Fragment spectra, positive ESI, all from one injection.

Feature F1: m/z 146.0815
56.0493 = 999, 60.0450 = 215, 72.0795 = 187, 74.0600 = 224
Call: Low-mass fragments fit 74.0600 C3H8NO+, 56.0493 C3H6N+. Tentative formulas, best first: C6H12NO3+ (49% of fragment height). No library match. Elutes at 3515 s.

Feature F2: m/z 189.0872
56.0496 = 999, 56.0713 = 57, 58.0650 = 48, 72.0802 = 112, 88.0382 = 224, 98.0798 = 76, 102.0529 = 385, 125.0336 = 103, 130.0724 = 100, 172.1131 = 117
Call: C7H13N2O4+; most likely C7H12N2O4 as [M+H]+. No structure assigned. Likely class: Carboxylic acids and derivatives. A better scan would help confirm this. (p = 0.79). Elutes at 3520 s.
Assigned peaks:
- 56.0496 C3H6N+
- 58.0650 C3H8N+
- 72.0802 C4H10N+
- 88.0382 C3H6NO2+
- 125.0336 C5H5N2O2+
Structure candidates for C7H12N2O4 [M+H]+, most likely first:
- 2-[3-(carboxymethyl)imidazolidin-1-yl]acetic acid, O=C(O)CN1CCN(CC(=O)O)C1 (0.25)
- not listed (0.75)

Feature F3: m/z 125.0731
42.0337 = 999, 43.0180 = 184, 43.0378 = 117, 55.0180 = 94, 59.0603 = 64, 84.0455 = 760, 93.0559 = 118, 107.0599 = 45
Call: Low-mass fragments fit 55.0180 C3H3O+. No formula scored well. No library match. Elutes at 3531 s.

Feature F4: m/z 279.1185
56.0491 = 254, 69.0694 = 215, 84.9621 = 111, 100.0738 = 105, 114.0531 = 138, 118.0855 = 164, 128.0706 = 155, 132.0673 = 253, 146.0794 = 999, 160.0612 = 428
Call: Low-mass fragments fit 128.0706 C6H10NO2+, 118.0855 C5H12NO2+, 69.0694 C5H9+, 56.0491 C3H6N+. No formula scored well. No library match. Elutes at 3538 s.

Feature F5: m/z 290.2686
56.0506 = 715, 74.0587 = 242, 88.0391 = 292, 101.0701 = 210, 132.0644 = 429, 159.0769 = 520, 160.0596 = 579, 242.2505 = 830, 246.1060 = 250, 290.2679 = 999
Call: Ion formula probably C16H36NO3+. A better scan would help confirm this. Some main peaks are unassigned, so the spectrum may be mixed. Elutes at 3539 s.

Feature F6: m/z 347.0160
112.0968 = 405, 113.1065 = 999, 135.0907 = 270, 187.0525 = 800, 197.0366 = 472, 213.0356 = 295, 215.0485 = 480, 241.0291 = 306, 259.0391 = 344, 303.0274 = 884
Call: Ion formula probably C12H7ClF3N4O3+. A better scan would help confirm this. Elutes at 3553 s.

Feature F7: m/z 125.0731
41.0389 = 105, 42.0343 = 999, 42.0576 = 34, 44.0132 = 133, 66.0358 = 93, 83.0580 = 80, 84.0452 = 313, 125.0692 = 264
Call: Low-mass fragments fit 42.0343 C2H4N+, 41.0389 C3H5+. No formula scored well. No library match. Elutes at 3558 s.

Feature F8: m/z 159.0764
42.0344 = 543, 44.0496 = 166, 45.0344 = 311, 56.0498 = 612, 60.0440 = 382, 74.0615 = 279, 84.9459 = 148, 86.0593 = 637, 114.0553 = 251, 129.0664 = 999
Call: C6H11N2O3+; most likely C6H10N2O3 as [M+H]+. No structure assigned. (p = 0.85). Elutes at 3567 s.
Assigned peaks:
- 42.0344 C2H4N+
- 44.0496 C2H6N+
- 56.0498 C3H6N+
- 60.0440 C2H6NO+
- 86.0593 C4H8NO+
- 114.0553 C5H8NO2+
- 129.0664 C5H9N2O2+

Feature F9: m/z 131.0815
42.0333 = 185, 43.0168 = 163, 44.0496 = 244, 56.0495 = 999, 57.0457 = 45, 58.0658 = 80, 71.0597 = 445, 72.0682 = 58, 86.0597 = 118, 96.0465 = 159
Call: C5H11N2O2+; most likely C5H10N2O2 as [M+H]+. No structure assigned. (p = 0.79). Elutes at 3568 s.
Assigned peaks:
- 42.0333 C2H4N+
- 43.0168 C2H3O+
- 44.0496 C2H6N+
- 56.0495 C3H6N+
- 58.0658 C3H8N+
- 71.0597 C3H7N2+
- 86.0597 C4H8NO+

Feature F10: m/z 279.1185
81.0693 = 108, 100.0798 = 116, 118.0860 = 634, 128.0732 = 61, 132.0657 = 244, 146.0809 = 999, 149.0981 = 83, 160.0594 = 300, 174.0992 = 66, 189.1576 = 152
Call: [M+H]+ of C10H18N2O7, probably Hydroxyethylethylenediaminetriacetic acid, O=C(O)CN(CCO)CCN(CC(=O)O)CC(=O)O. Likely class: Carboxylic acids and derivatives. (p = 0.78). Elutes at 3571 s.
Assigned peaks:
- 81.0693 C6H9+
- 118.0860 C5H12NO2+
- 132.0657 C5H10NO3+ from *CN(CCO)CC(=O)O
- 146.0809 C6H12NO3+ from *CCN(CCO)CC(=O)O
- 160.0594 C6H10NO4+ from *CCN(CC(=O)O)CC(=O)O
Structure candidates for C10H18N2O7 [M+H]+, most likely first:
- Hydroxyethylethylenediaminetriacetic acid, O=C(O)CN(CCO)CCN(CC(=O)O)CC(=O)O (0.78)
- not listed (0.22)

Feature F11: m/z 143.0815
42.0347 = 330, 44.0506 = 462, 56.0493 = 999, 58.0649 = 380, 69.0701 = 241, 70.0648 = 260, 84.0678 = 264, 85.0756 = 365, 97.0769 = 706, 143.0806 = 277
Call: C6H11N2O2+; most likely C6H10N2O2 as [M+H]+. No structure assigned. (p = 0.72). Elutes at 3573 s.
Assigned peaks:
- 42.0347 C2H4N+
- 56.0493 C3H6N+
- 58.0649 C3H8N+
- 69.0701 C5H9+
- 70.0648 C4H8N+
- 85.0756 C4H9N2+
- 97.0769 C5H9N2+
- 143.0806 precursor

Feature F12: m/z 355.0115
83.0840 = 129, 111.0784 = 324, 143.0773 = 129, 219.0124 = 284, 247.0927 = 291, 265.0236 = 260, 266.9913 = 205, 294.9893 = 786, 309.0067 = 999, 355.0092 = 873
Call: Ion formula probably C14H16BrN2O2S+. A better scan would help confirm this. Elutes at 3577 s.

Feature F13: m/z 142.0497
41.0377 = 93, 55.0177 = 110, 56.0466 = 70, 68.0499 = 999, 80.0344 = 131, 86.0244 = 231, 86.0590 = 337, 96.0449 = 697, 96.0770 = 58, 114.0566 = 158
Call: C6H8NO3+; most likely C6H7NO3 as [M+H]+. No structure assigned. A better scan would help confirm this. (p = 0.82). Elutes at 3581 s.
Assigned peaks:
- 41.0377 C3H5+
- 55.0177 C3H3O+
- 68.0499 C4H6N+
- 86.0244 C3H4NO2+
- 86.0590 C4H8NO+
- 96.0449 C5H6NO+

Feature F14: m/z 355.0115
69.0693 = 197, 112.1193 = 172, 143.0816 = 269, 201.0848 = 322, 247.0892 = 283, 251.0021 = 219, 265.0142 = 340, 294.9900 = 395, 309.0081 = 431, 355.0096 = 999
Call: Neutral losses: C2H4O2 to 294.9900. Low-mass fragments fit 143.0816 C6H11N2O2+, 69.0693 C5H9+. No formula scored well. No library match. Elutes at 3608 s.

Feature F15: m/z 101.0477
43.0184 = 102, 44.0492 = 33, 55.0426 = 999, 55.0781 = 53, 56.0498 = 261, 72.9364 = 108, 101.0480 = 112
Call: Neutral losses: CH2O2 to 55.0426. Low-mass fragments fit 56.0498 C3H6N+, 43.0184 C2H3O+. No formula scored well. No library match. Elutes at 3611 s.

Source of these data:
Species: Homo sapiens
Acquired on: 6545 Q-TOF LC/MS
Study design: The study tests how chromatographic conditions affect compound identification in untargeted metabolomics of human samples. HILIC and reversed-phase LC were compared while varying injection volume, sample dilution, gradient length and iterative acquisition.
Dose: 10 uL injection
Title: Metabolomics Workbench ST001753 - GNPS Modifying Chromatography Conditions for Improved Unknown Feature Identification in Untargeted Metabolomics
Keywords: GNPS
